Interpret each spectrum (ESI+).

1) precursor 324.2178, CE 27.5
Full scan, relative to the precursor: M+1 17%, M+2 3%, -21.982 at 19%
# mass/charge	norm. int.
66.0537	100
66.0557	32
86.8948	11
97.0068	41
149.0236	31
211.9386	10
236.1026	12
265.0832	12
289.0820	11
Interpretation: The ion is C18H30NO4+. A better scan would help confirm this. RT 2004 s.

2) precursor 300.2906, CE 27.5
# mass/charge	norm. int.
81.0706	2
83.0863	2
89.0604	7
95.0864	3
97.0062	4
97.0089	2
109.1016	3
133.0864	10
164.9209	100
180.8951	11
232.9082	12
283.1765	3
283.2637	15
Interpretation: Best ion formula, uncertain: C18H38NO2+. Much of the strong signal is not assigned to this ion. The spectrum may be mixed. RT 2003 s.

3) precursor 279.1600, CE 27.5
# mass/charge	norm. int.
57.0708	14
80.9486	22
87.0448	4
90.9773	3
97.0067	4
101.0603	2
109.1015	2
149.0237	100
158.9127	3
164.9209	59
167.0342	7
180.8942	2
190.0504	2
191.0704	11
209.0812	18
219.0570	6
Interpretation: Best ion formula, uncertain: C16H23O4+. Class: Benzene and substituted derivatives. A better scan would help confirm this. The spectrum may be mixed. RT 2004 s.
Fragment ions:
m/z 57.0708 C4H9+
m/z 87.0448 C4H7O2+ (loss of C12H16O2)
m/z 149.0237 C8H5O3+ (loss of C8H18O)
m/z 167.0342 C8H7O4+ (loss of C8H16)
m/z 191.0704 C11H11O3+ (loss of C5H12O)
m/z 209.0812 C11H13O4+ (loss of C5H10)

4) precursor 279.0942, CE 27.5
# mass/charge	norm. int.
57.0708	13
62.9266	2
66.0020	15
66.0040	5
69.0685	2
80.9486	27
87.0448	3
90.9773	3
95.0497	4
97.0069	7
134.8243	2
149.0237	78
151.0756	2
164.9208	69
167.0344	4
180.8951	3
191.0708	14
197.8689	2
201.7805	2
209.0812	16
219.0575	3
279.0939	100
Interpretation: Best ion formula, uncertain: C18H16OP+. Much of the strong signal is not assigned to this ion. The spectrum may be mixed. RT 2002 s.

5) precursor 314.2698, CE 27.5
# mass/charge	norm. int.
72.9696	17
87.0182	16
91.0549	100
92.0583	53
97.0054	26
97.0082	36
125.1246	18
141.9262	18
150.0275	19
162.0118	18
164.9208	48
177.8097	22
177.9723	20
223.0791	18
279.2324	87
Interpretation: Best ion formula, uncertain: C18H36NO3+. A better scan would help confirm this. Much of the strong signal is not assigned to this ion. The spectrum may be mixed. RT 2003 s.

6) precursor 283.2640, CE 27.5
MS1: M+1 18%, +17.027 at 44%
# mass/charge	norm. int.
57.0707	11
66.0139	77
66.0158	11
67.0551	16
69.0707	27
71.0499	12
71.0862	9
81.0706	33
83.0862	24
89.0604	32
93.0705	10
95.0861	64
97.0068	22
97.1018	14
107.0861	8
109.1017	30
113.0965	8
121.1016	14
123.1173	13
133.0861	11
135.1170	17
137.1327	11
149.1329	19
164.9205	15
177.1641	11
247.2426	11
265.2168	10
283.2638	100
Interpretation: Likely formula C18H34O2 ([M+H]+, ion C18H35O2+). RT 2004 s.
Fragment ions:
m/z 57.0707 C4H9+
m/z 67.0551 C5H7+
m/z 69.0707 C5H9+
m/z 71.0499 C4H7O+
m/z 71.0862 C5H11+
m/z 81.0706 C6H9+
m/z 83.0862 C6H11+
m/z 93.0705 C7H9+ (loss of C11H26O2)
m/z 95.0861 C7H11+ (loss of C11H24O2)
m/z 97.1018 C7H13+ (loss of C11H22O2)
m/z 107.0861 C8H11+ (loss of C10H24O2)
m/z 109.1017 C8H13+ (loss of C10H22O2)
m/z 113.0965 C7H13O+ (loss of C11H22O)
m/z 121.1016 C9H13+ (loss of C9H22O2)
m/z 123.1173 C9H15+ (loss of C9H20O2)
m/z 135.1170 C10H15+ (loss of C8H20O2)
m/z 137.1327 C10H17+ (loss of C8H18O2)
m/z 149.1329 C11H17+ (loss of C7H18O2)
m/z 247.2426 C18H31+ (loss of 2 H2O)
m/z 283.2638 precursor

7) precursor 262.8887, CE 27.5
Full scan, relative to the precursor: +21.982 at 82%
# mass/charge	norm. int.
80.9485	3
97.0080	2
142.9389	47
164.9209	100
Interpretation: Likely inorganic or metal-containing ion. RT 2001 s.

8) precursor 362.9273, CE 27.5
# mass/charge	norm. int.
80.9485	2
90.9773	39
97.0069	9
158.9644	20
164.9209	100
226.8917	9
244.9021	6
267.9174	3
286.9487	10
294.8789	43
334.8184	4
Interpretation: Likely inorganic or metal-containing ion. The spectrum may be mixed. RT 2005 s.

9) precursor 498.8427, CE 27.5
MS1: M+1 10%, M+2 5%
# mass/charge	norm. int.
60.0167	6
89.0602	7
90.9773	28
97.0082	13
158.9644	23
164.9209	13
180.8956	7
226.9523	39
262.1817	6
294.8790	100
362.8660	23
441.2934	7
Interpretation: Likely inorganic or metal-containing ion. RT 2000 s.

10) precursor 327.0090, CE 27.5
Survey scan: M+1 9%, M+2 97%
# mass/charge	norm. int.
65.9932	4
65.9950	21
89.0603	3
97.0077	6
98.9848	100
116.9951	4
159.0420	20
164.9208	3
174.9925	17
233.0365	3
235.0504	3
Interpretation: Best ion formula, uncertain: C9H19Cl3O4P+. RT 2001 s.

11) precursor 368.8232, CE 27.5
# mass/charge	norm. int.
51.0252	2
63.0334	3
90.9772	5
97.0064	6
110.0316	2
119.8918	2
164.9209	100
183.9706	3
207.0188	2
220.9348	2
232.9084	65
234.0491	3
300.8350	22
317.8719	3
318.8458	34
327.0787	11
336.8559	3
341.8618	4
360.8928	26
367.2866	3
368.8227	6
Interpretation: Likely inorganic or metal-containing ion. The spectrum may be mixed. RT 2002 s.

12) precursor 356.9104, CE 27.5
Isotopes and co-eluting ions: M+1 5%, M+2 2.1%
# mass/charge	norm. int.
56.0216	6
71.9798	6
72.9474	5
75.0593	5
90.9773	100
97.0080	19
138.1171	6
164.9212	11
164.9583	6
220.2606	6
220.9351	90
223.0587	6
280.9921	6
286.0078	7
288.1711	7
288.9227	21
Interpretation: Likely inorganic or metal-containing ion. A better scan would help confirm this. RT 2005 s.

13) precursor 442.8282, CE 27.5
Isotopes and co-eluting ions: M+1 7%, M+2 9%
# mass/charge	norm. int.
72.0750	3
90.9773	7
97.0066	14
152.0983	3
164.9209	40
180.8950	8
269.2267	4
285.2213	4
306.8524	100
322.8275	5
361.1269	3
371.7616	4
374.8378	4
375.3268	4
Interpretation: Likely inorganic or metal-containing ion. RT 2002 s.

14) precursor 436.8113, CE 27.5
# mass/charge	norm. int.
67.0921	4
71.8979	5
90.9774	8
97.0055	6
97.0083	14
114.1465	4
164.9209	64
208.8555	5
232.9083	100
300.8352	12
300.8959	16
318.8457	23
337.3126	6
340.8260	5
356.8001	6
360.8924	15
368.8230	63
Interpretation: Likely inorganic or metal-containing ion. The spectrum may be mixed. RT 2002 s.

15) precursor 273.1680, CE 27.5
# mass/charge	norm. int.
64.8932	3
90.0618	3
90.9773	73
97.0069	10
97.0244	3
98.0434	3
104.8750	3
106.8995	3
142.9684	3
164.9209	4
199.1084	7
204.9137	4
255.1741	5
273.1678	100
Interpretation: Likely inorganic or metal-containing ion. A better scan would help confirm this. The spectrum may be mixed. RT 2000 s.

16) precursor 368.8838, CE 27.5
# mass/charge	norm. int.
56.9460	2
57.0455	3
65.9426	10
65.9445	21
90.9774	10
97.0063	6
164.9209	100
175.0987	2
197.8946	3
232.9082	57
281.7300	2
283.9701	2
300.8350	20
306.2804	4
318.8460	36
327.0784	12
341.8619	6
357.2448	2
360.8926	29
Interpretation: Likely inorganic or metal-containing ion. The spectrum may be mixed. RT 2004 s.

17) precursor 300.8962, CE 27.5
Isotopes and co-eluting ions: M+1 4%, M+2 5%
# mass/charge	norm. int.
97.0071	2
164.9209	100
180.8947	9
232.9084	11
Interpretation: Likely inorganic or metal-containing ion. RT 2004 s.

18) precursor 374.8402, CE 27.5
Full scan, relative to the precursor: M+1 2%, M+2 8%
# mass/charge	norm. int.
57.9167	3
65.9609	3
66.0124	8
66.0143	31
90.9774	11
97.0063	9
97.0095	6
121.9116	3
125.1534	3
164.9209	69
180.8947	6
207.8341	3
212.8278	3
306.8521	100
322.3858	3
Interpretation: Likely inorganic or metal-containing ion. RT 2002 s.

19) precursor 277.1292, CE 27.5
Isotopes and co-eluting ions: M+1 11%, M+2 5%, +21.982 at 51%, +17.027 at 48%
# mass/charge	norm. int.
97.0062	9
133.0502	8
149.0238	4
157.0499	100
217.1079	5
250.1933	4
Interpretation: Likely Triethyl citrate, CCOC(=O)CC(O)(CC(=O)OCC)C(=O)OCC (C12H20O7, [M+H]+). Class: Carboxylic acids and derivatives. RT 2000 s.
Possible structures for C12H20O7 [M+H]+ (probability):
Triethyl citrate, CCOC(=O)CC(O)(CC(=O)OCC)C(=O)OCC: 0.85
not listed: 0.15
Fragment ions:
m/z 133.0502 C5H9O4+ (loss of C7H12O3)
m/z 149.0238 C8H5O3+ (loss of C4H16O4)
m/z 157.0499 C7H9O4+ (loss of C5H12O3)
m/z 217.1079 C10H17O5+ (loss of C2H4O2)

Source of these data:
Species: Homo sapiens
Acquired on: Thermo Q Exactive Orbitrap
Preparation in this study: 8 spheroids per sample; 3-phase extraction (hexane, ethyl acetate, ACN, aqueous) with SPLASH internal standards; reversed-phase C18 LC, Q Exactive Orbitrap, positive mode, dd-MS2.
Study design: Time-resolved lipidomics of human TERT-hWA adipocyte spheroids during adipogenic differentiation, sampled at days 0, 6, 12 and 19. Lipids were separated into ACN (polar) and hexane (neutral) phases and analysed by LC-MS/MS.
Sample: treatment: adipogenic differentiation cocktail; material: Adipocyte spheroids; time: day 0; method: ACN phase; reversed phase C18; positive mode; strain: TERT-hWA; extract: ACN phase
Dataset: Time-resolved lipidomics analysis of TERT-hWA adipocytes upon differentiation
